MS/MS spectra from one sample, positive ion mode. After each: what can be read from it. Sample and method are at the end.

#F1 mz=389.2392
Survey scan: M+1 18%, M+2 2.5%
197.1648:6 [C11H21N2O+]; 152.1434:3; 129.1021:43 [C6H13N2O+];
101.1072:4; 86.0963:13 [C5H12N+]; 84.0807:100 [C5H10N+]
Result: Tentatively Lys-Ile-Glu, CCC(C)C(NC(=O)C(N)CCCCN)C(=O)NC(CCC(=O)O)C(=O)O or a related isomer (C17H32N4O6, [M+H]+). Class: Polypeptides. (p = 0.51). RT = 713 s CE 50.
Ranked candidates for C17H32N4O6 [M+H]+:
  Lys-Ile-Glu, CCC(C)C(NC(=O)C(N)CCCCN)C(=O)NC(CCC(=O)O)C(=O)O: 30%
  Lys-Leu-Glu, CC(C)CC(NC(=O)C(N)CCCCN)C(=O)NC(CCC(=O)O)C(=O)O: 11%
  other: 59%

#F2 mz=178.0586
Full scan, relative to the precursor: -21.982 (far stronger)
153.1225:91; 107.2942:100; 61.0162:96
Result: Ion formula C6H9N3NaO2+; adduct and structure open. Another ion of the same compound would help confirm this. Some main peaks are unassigned, so the spectrum may be mixed. RT = 716 s CE 50.

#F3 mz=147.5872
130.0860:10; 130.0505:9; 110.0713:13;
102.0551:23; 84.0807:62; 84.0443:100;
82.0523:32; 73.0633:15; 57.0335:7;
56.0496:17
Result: No annotation. The spectrum may be mixed. RT = 711 s CE 50.

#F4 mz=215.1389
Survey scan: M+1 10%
215.1391:4 [C10H19N2O3+ (precursor)]; 98.0598:5 [C5H8NO+]; 72.0808:4;
70.0650:100 [C4H8N+]
Result: Likely H-Pro-Val-OH, CC(C)C(NC(=O)C1CCCN1)C(=O)O or a close isomer (C10H18N2O3, [M+H]+). (p = 0.77). RT = 715 s CE 50.
Ranked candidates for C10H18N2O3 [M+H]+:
  H-Pro-Val-OH, CC(C)C(NC(=O)C1CCCN1)C(=O)O: 77%
  other: 23%

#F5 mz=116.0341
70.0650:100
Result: Ion formula C4H6NO3+; adduct and structure open. Another ion of the same compound would help confirm this. Some main peaks are unassigned, so the spectrum may be mixed. The spectrum may be mixed. RT = 711 s CE 50.

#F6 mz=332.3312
332.3313:33 [C23H42N+ (precursor)]; 297.1754:4; 240.2684:22 [C16H34N+ loss of C7H8];
179.8001:4; 176.1223:13; 175.1189:14;
159.0965:6; 158.0923:5; 130.1064:16;
129.1023:24; 117.0741:7; 116.0705:10;
115.0860:4; 91.0541:100 [C7H7+]; 84.0810:6 [C5H10N+];
73.0839:22; 73.0791:4; 72.0807:55 [C4H10N+];
71.0685:11; 70.0650:24 [C4H8N+]; 60.0556:10;
58.0651:38 [C3H8N+]
Result: Likely Benzyl-dimethyl-tetradecylammonium, CCCCCCCCCCCCCC[N+](C)(C)Cc1ccccc1 or a close isomer (C23H42N, [M]+). Class: Benzene and substituted derivatives. (p = 0.75) The spectrum may be mixed. RT = 712 s CE 50.
Ranked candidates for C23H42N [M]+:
  Benzyl-dimethyl-tetradecylammonium, CCCCCCCCCCCCCC[N+](C)(C)Cc1ccccc1: 75%
  other: 25%

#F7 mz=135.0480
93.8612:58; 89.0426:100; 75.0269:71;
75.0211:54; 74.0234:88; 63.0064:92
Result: Ion formula C4H8NO4+; adduct and structure open. What was isolated is the M+1 isotope of that ion. RT = 713 s CE 50.

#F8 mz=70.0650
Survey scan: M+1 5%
70.0650:100 [C4H8N+ (precursor)]; 68.0494:1; 43.0541:1 [C3H7+ loss of HCN];
41.0384:1 [C3H5+ loss of CH3N]
Result: Ion formula C4H8N+; adduct and structure open. (p = 0.99). RT = 714 s CE 50.

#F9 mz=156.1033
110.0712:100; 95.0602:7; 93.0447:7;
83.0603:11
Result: Unknown. The spectrum may be mixed. RT = 712 s CE 50.

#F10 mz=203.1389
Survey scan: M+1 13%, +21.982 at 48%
132.1020:26 [C6H14NO2+ loss of C3H5NO]; 89.3891:12; 86.1399:15;
86.0964:70 [C5H12N+]; 84.0807:100 [C5H10N+]
Result: Ion C9H19N2O3+, likely [M+H]+ of C9H18N2O3; structure open. (p = 0.70). RT = 715 s CE 50.
Ranked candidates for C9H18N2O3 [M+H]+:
  Ala-Ile, CCC(C)C(NC(=O)C(C)N)C(=O)O: 29%
  Ala-Leu, CC(C)CC(NC(=O)C(C)N)C(=O)O: 11%
  H-Beta-Ala-Leu-OH, CC(C)CC(NC(=O)CCN)C(=O)O: 9%
  other: 51%

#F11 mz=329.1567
329.1593:34 [C12H21N6O5+ (precursor)]; 296.9070:24; 270.1080:37 [C11H16N3O5+ loss of CH5N3];
195.0761:47 [C9H11N2O3+]; 159.2067:22; 153.0657:100 [C7H9N2O2+];
125.0708:53 [C6H9N2O+]; 106.0659:22 [C7H8N+]; 94.9559:20;
70.0653:49 [C4H8N+]
Result: Ion C12H21N6O5+, likely [M+H]+ of C12H20N6O5; structure open. (p = 0.77). RT = 710 s CE 50.
Ranked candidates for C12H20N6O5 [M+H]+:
  NC(N)=NCCCC1NC(=O)C(CC(=O)NCC(=O)O)NC1=O (in silico): 14%
  other: 86%

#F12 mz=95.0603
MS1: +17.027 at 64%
95.0603:100 [C5H7N2+ (precursor)]; 81.3356:2; 68.0495:17 [C4H6N+ loss of HCN];
59.6720:2; 46.1630:2; 45.5293:2;
44.3767:2; 41.6122:2; 41.0384:3 [C3H5+ loss of C2H2N2]
Result: Ion C5H7N2+, likely [M+H]+ of C5H6N2; structure open. A better scan would help confirm this. (p = 0.79). RT = 712 s CE 50.
Ranked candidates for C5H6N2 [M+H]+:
  1-Vinylimidazole, C=Cn1ccnc1: 13%
  3-Pyridinamine, Nc1cccnc1: 4%
  other: 83%

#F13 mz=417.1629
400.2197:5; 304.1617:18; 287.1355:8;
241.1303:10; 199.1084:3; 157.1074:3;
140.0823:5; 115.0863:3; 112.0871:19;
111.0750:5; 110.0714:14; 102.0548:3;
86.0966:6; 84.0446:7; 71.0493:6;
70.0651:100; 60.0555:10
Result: Tentatively CSCCC(N)C(=O)NC(Cc1cnc[nH]1)C(=O)NC(CCC(=O)O)C(=O)O or a related isomer (C16H25N5O6S, [M+H]+). Class: Polypeptides. What was isolated is the M+1 isotope of that ion. (p = 0.58) The spectrum may be mixed. RT = 710 s CE 50.

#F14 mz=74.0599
74.0599:100 [C3H8NO+ (precursor)]; 57.0335:47 [C3H5O+ loss of NH3]; 56.0494:93 [C3H6N+ loss of H2O]
Result: Ion C3H8NO+, likely [M+H]+ of C3H7NO; structure open. (p = 0.72). RT = 713 s CE 50.
Ranked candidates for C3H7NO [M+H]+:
  2-aminoprop-2-en-1-ol, C=C(N)CO: 28%
  Propanamide, CCC(N)=O: 14%
  Aminoacetone, CC(=O)CN: 9%
  N-Methylacetamide, CNC(C)=O: 9%
  1-(methylideneamino)ethanol, C=NC(C)O: 3%
  other: 37%

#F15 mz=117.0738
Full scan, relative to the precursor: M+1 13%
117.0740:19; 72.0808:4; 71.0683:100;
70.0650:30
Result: Ion formula C5H10NO2+; adduct and structure open. What was isolated is the M+1 isotope of that ion. RT = 714 s CE 50.

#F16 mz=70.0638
70.0651:100 [C4H8N+ (precursor)]; 68.0494:1; 43.0542:1 [C3H7+ loss of HCN];
41.0385:1 [C3H5+ loss of CH3N]
Result: Best ion formula, uncertain: C4H8N+. (p = 0.88). RT = 715 s CE 50.

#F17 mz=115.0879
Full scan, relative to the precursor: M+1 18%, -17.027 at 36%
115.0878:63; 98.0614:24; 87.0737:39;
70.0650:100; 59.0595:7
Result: Losses from the precursor: NH3 to 98.0614. Low-mass fragments fit 70.0650 C4H8N+. Commonly read as 70.0650 (proline immonium), though other structures fit. RT = 715 s CE 50.

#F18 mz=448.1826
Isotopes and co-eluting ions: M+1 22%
442.0842:4; 301.1284:5; 273.1354:12 [C16H19NO3+•];
228.1144:7; 136.0759:9 [C8H10NO+]; 120.1360:4;
110.0712:100 [C5H8N3+]; 93.0449:9 [C5H5N2+]; 83.0602:14 [C4H7N2+]
Result: Tentatively NC(Cc1cnc[nH]1)C(=O)NC(Cc1ccc(O)cc1)C(=O)NC(CCC(=O)O)C(=O)O or a related isomer (C20H25N5O7, [M+H]+). Class: Polypeptides. (p = 0.68). RT = 715 s CE 50.
Ranked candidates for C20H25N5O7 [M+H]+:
  NC(Cc1cnc[nH]1)C(=O)NC(Cc1ccc(O)cc1)C(=O)NC(CCC(=O)O)C(=O)O: 68%
  other: 32%

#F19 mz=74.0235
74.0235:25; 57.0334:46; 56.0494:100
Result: Ion formula C2H4NO2+; adduct and structure open. Possibly formed in the source. RT = 712 s CE 50.

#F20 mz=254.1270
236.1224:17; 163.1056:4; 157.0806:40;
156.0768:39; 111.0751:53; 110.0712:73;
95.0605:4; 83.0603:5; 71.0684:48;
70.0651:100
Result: Low-mass fragments fit 110.0712 C5H8N3+, 70.0651 C4H8N+. Commonly read as 110.0712 (histidine immonium), 70.0651 (proline immonium), though other structures fit. The spectrum may be mixed. RT = 716 s CE 50.

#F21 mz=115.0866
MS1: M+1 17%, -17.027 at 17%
115.0878:87 [C5H11N2O+ (precursor)]; 98.0613:23; 87.0738:40;
70.0651:100 [C4H8N+ loss of CH3NO]; 59.0595:10 [C2H7N2+ loss of C3H4O]
Result: Ion formula C5H11N2O+; adduct and structure open. Class: Carboxylic acids and derivatives. A better scan would help confirm this. (p = 0.98). RT = 716 s CE 50.
Ranked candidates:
  3-aminopiperidin-2-one, NC1CCCNC1=O as [M+H]+: 31%
  Ornithine, NCCCC(N)C(=O)O as [M+H-H2O]+: 25%
  prolinamide, NC(=O)C1CCCN1 as [M+H]+: 6%
  other: 38%

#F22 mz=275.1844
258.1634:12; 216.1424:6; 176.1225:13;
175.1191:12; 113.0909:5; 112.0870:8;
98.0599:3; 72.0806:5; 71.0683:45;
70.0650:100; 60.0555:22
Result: Low-mass fragments fit 112.0870 C5H10N3+, 72.0806 C4H10N+, 70.0650 C4H8N+. Commonly read as 70.0650 (proline immonium), though other structures fit. The spectrum may be mixed. RT = 716 s CE 50.

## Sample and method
Organism: Escherichia coli
Mass spectrometer: Thermo Orbitrap Exploris 240
Sample metadata: dose: 4x MIC; strain: clinical isolate; time: 4 h; material: culture supernatant
Dataset: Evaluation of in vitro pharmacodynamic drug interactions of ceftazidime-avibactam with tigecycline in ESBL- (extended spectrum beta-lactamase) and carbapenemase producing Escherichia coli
